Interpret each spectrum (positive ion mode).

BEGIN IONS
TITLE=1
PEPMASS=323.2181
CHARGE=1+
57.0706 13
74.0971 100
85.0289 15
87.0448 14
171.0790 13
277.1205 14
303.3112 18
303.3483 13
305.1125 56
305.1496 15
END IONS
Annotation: Small ions: 87.0448 C4H7O2+, 85.0289 C4H5O2+, 74.0971 C4H12N+. Formula: undetermined. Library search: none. Retention time: 0.9 min.

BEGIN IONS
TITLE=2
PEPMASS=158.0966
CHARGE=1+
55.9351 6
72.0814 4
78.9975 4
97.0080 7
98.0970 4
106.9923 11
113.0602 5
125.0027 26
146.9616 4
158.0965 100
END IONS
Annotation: Formula: undetermined. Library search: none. Retention time: 0.8 min.

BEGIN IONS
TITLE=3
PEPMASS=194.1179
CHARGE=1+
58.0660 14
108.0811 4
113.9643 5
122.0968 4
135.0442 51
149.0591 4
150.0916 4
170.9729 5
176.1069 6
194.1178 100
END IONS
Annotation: Ion formula probably C11H16NO2+. (p = 0.72). Retention time: 0.9 min.
Assigned peaks: 58.0660: C3H8N+; 108.0811: C7H10N+ (C4H6O2 lost); 122.0968: C8H12N+ (C3H4O2 lost); 135.0442: C8H7O2+ (C3H9N lost); 149.0591: C9H9O2+ (C2H7N lost); 150.0916: C9H12NO+ (C2H4O lost); 176.1069: C11H14NO+ (H2O lost); 194.1178: precursor

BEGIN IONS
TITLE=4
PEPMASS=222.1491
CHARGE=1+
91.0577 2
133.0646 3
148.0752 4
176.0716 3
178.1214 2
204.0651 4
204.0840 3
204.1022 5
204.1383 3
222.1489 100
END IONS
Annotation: Composition C13H20NO2+; not identified further. Retention time: 1.0 min.

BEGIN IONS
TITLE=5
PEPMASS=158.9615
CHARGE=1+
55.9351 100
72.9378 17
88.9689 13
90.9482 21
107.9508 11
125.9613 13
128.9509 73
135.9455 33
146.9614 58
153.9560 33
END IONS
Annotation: Likely inorganic or metal-containing ion. (p = 0.80). Retention time: 1.0 min.

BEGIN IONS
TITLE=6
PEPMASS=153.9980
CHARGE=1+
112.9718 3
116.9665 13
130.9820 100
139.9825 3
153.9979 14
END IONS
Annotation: Likely inorganic or metal-containing ion. (p = 0.80). Retention time: 0.9 min.

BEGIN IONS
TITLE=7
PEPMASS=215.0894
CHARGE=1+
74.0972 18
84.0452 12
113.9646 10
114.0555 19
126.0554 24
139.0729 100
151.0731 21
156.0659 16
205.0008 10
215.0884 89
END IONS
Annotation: Losses from the precursor: CH2O2 + H2O to 151.0731. Small ions: 156.0659 C7H10NO3+. Formula: undetermined. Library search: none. Retention time: 1.0 min.

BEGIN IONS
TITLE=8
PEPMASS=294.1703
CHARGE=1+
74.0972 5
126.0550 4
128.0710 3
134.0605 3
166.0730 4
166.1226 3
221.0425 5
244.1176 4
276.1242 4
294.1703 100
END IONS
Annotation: Ion formula probably C16H24NO4+. A better scan would help confirm this. (p = 0.84). Retention time: 1.0 min.
Assigned peaks: 74.0972: C4H12N+; 126.0550: C6H8NO2+; 128.0710: C6H10NO2+; 134.0605: C8H8NO+; 166.1226: C10H16NO+; 294.1703: precursor

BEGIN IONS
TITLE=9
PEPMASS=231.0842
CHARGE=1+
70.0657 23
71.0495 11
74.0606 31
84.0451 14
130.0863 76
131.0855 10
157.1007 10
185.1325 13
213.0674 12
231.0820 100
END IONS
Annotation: Small ions: 131.0855 C10H11+, 84.0451 C4H6NO+, 74.0606 C3H8NO+, 71.0495 C4H7O+, 70.0657 C4H8N+. Possible markers: 84.0451 (glutamate or glutamine fragment), 70.0657 (proline immonium). Formula: undetermined. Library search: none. Retention time: 0.9 min.

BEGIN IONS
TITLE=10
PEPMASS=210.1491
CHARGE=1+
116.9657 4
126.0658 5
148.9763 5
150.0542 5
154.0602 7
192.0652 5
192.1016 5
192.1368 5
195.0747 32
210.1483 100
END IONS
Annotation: Ion formula probably C12H20NO2+. Retention time: 1.0 min.

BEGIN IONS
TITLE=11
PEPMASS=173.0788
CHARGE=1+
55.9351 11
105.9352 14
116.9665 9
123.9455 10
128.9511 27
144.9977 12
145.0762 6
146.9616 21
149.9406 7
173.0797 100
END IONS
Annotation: Ion formula probably C6H14NaO4+. The call may need more than this one scan. Retention time: 0.9 min.

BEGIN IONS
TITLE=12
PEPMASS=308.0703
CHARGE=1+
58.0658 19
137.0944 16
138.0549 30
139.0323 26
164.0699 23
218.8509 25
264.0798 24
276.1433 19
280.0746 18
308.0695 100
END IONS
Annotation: Likely formula C13H13N3O4S ([M+H]+, ion C13H14N3O4S+). A better scan would help confirm this. (p = 0.75). Retention time: 0.9 min.
Assigned peaks: 58.0658: C3H8N+; 137.0944: C7H11N3+•; 138.0549: C7H8NO2+; 139.0323: C6H7N2S+; 264.0798: C12H14N3O2S+ (CO2 lost); 308.0695: precursor

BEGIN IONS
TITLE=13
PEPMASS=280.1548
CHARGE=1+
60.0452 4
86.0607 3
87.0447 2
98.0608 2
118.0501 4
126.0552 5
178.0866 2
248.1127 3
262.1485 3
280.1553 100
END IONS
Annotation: Composition C15H22NO4+; not identified further. A better scan would help confirm this. (p = 0.92). Retention time: 0.9 min.
Assigned peaks: 60.0452: C2H6NO+; 86.0607: C4H8NO+; 87.0447: C4H7O2+; 98.0608: C5H8NO+; 118.0501: C4H8NO3+; 126.0552: C6H8NO2+; 178.0866: C10H12NO2+; 280.1553: precursor

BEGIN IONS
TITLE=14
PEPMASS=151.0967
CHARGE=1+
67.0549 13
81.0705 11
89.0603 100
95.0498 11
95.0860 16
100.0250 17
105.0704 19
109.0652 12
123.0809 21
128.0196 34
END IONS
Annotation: Likely Triethylene glycol, OCCOCCOCCO (C6H14O4, [M+H]+). Retention time: 0.9 min.

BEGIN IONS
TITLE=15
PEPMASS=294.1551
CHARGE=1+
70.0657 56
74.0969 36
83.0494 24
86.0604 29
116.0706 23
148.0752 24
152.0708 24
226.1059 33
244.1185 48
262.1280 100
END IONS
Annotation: Likely formula C12H23NO7 ([M+H]+, ion C12H24NO7+). (p = 0.81). Retention time: 0.9 min.
Chance of each structure for C12H23NO7 [M+H]+: COC1OC(C)C(NC(=O)C(O)CCO)C(O)C1OC (0.42); COC1OC(CO)C(O)C(O)C1CC1NCC(O)C1O (0.07); COC1OC(CO)C(O)C(C(O)C2CC(O)CN2)C1O (0.05); COC1(C)CC(O)C(NC(C)=O)C(C(O)C(O)CO)O1 (0.05); COC1OC(C)C(NC(=O)CC(O)CO)C(O)C1OC (0.04); none of these (0.37)
Assigned peaks: 70.0657: C4H8N+; 74.0969: C4H12N+; 83.0494: C5H7O+; 86.0604: C4H8NO+; 116.0706: C5H10NO2+; 148.0752: C9H10NO+; 152.0708: C8H10NO2+; 244.1185: C11H18NO5+ (CH6O2 lost)

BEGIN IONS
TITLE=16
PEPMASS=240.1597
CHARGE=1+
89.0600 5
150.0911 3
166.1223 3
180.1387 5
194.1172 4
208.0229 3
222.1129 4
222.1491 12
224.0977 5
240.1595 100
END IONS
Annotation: Ion formula probably C13H22NO3+. (p = 0.89). Retention time: 1.1 min.
Assigned peaks: 150.0911: C9H12NO+ (C4H10O2 lost); 166.1223: C10H16NO+ (C3H6O2 lost); 180.1387: C11H18NO+ (C2H4O2 lost); 194.1172: C11H16NO2+ (C2H6O lost); 222.1491: C13H20NO2+ (H2O lost); 240.1595: precursor

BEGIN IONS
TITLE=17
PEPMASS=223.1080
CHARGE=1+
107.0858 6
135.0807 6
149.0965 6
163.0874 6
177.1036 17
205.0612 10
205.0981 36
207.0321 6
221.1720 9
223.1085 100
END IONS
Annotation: Likely formula C11H14N2O3 ([M+H]+, ion C11H15N2O3+). (p = 0.71). Retention time: 1.1 min.
Assigned peaks: 107.0858: C8H11+; 135.0807: C9H11O+ (C2H4N2O2 lost); 149.0965: C10H13O+ (CH2N2O2 lost); 163.0874: C9H11N2O+ (C2H4O2 lost); 177.1036: C10H13N2O+ (CH2O2 lost); 205.0981: C11H13N2O2+ (H2O lost); 223.1085: precursor

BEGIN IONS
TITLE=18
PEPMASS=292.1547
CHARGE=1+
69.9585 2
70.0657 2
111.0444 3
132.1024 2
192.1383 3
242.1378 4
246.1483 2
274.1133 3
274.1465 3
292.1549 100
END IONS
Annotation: Ion formula probably C16H22NO4+. Retention time: 1.0 min.

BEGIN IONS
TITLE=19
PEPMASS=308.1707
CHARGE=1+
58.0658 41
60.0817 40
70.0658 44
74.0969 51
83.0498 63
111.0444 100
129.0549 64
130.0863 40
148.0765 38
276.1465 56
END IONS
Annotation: Ion formula probably C13H26NO7+. A better scan would help confirm this. (p = 0.76). Retention time: 1.0 min.
Assigned peaks: 58.0658: C3H8N+; 60.0817: C3H10N+; 70.0658: C4H8N+; 74.0969: C4H12N+; 83.0498: C5H7O+; 111.0444: C6H7O2+; 129.0549: C6H9O3+; 130.0863: C6H12NO2+; 148.0765: C9H10NO+

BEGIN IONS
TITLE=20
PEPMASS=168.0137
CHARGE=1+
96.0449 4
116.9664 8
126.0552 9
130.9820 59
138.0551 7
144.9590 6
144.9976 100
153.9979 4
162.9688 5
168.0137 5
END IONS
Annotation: Likely inorganic or metal-containing ion. A better scan would help confirm this. (p = 0.78). Retention time: 0.8 min.

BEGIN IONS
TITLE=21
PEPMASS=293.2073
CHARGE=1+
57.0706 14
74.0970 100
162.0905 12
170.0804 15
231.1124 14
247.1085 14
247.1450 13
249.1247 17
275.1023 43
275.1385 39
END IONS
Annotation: Ion formula probably C13H29N2O5+. This ion alone may not settle the call. Retention time: 1.1 min.

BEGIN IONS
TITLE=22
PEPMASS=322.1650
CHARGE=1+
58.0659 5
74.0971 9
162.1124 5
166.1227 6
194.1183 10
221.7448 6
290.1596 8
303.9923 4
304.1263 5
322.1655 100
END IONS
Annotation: Ion formula probably C17H24NO5+. A better scan would help confirm this. (p = 0.81). Retention time: 0.9 min.
Assigned peaks: 58.0659: C3H8N+; 74.0971: C4H12N+; 162.1124: C7H16NO3+; 166.1227: C10H16NO+; 194.1183: C11H16NO2+; 322.1655: precursor

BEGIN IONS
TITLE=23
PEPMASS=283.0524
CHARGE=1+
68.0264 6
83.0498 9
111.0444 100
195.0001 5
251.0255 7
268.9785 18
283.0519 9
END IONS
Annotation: Small ions: 83.0498 C5H7O+. Ranked ion formulas (unconfirmed): C17H12ClO2+ (52% of fragment height). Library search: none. Retention time: 0.8 min.

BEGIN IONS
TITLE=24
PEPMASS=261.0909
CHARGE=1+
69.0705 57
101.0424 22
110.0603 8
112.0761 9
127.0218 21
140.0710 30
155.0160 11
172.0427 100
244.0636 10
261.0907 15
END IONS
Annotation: Ion formula probably C10H17N2O4S+. (p = 0.51). Retention time: 0.9 min.
Assigned peaks: 69.0705: C5H9+; 101.0424: C5H9S+; 110.0603: C6H8NO+; 112.0761: C6H10NO+; 127.0218: C6H7OS+; 140.0710: C7H10NO2+; 155.0160: C7H7O2S+; 172.0427: C7H10NO2S+ (C3H7NO2 lost); 244.0636: C10H14NO4S+ (NH3 lost); 261.0907: precursor

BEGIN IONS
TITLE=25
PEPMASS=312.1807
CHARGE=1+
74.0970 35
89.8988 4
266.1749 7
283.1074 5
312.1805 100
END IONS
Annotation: Ion formula probably C16H26NO5+. (p = 0.89). Retention time: 1.1 min.
Assigned peaks: 74.0970: C4H12N+; 266.1749: C15H24NO3+ (CH2O2 lost); 312.1805: precursor

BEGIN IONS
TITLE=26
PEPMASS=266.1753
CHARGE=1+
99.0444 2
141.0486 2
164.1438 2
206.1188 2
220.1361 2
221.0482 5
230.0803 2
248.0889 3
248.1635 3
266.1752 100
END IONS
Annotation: Likely formula C15H23NO3 ([M+H]+, ion C15H24NO3+). Retention time: 1.1 min.

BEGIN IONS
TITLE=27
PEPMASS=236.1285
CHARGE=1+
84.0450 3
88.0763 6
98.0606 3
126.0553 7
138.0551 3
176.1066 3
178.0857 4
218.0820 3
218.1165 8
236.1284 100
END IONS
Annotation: Ion formula probably C13H18NO3+. (p = 0.55). Retention time: 0.9 min.
Assigned peaks: 84.0450: C4H6NO+; 88.0763: C4H10NO+; 98.0606: C5H8NO+; 126.0553: C6H8NO2+; 138.0551: C7H8NO2+ (C6H10O lost); 176.1066: C11H14NO+ (C2H4O2 lost); 178.0857: C10H12NO2+ (C3H6O lost); 236.1284: precursor

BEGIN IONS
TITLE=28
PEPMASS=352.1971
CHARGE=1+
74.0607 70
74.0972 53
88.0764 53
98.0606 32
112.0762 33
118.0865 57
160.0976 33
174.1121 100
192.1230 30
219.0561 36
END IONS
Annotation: Likely formula C15H29NO8 ([M+H]+, ion C15H30NO8+). Class: Organooxygen compounds. A better scan would help confirm this. (p = 0.91). Retention time: 1.0 min.
Assigned peaks: 74.0607: C3H8NO+; 74.0972: C4H12N+; 88.0764: C4H10NO+; 98.0606: C5H8NO+; 112.0762: C6H10NO+; 118.0865: C5H12NO2+; 160.0976: C7H14NO3+; 174.1121: C8H16NO3+; 192.1230: C8H18NO4+

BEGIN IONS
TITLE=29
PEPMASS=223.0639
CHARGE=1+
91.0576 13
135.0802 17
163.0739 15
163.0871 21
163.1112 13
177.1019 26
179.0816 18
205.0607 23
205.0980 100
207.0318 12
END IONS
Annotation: Formula: undetermined. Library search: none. Retention time: 1.0 min.

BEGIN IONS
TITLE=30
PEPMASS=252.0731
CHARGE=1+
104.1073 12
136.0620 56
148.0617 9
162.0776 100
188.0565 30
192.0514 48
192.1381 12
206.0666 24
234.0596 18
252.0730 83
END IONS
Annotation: Tentatively 2-(9H-purin-6-ylamino)butanedioic acid, O=C(O)CC(Nc1ncnc2[nH]cnc12)C(=O)O (C9H9N5O4, [M+H]+). Class: Carboxylic acids and derivatives. (p = 0.69). Retention time: 0.9 min.
Chance of each structure for C9H9N5O4 [M+H]+: 2-(9H-purin-6-ylamino)butanedioic acid, O=C(O)CC(Nc1ncnc2[nH]cnc12)C(=O)O (0.69); none of these (0.31)
Assigned peaks: 136.0620: C5H6N5+; 162.0776: C7H8N5+ (C2H2O4 lost); 188.0565: C8H6N5O+ (CH2O2 + H2O lost); 192.0514: C7H6N5O2+ (C2H4O2 lost); 252.0730: precursor

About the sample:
Source given for the study: environmental samples
MS platform: Q Exactive HF
Study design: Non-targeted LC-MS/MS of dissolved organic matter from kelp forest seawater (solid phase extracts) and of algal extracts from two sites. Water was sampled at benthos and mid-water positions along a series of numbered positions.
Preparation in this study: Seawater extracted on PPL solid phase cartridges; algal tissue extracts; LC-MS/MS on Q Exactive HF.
This injection: material: seawater dissolved organic matter; water position: Mid_water; setting: kelp forest site 2; extract: PPL solid phase extraction
Project: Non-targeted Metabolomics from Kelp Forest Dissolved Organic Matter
